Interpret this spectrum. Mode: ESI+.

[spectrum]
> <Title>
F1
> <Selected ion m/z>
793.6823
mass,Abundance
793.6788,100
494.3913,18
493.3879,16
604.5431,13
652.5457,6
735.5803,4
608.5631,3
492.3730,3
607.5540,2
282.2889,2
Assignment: Tentative composition C44H94N2O7P+. Another ion of the same compound would help confirm this. Elutes at 514 s.

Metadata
Organism: Mus musculus
Material: sciatic nerve
Treatment: high-fat diet plus streptozotocin
Time: 16 weeks of age
Strain: C57BL/6
Study: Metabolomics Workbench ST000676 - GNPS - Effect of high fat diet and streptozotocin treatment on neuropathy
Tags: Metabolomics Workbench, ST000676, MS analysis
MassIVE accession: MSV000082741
